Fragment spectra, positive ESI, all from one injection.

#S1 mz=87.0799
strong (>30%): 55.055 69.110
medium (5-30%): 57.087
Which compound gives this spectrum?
Precursor loses CH4O to 55.055. C5H11O+; most likely C5H10O as [M+H]+. No structure assigned. This scan alone may not settle the call. Confidence 0.72. tR 13.9 min.
Possible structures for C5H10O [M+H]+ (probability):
0.23 2-methylbutanal, CCC(C)C=O
0.03 Methyl isopropyl ketone, CC(=O)C(C)C
0.03 2-Pentanone, CCCC(C)=O
0.71 none of these

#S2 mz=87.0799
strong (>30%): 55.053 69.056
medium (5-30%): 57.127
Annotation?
Precursor loses CH4O to 55.053. C5H11O+; most likely C5H10O as [M+H]+. No structure assigned. This scan alone may not settle the call. Confidence 0.73. tR 13.9 min.
Possible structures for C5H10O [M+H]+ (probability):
0.26 Isovaleraldehyde, CC(C)CC=O
0.04 2-methylbutanal, CCC(C)C=O
0.03 3-Pentanone, CCC(=O)CC
0.67 none of these

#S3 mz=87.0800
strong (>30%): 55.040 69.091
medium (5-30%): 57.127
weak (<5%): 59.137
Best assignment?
Best ion formula, uncertain: C5H11O+. This scan alone may not settle the call. Some main peaks are unassigned, so the spectrum may be mixed. tR 14.0 min.

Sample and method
Sample origin: Homo sapiens
Mass spectrometer: LTQ Orbitrap Velos (Thermo Scientific)
Sample: material: maternal plasma
Dataset: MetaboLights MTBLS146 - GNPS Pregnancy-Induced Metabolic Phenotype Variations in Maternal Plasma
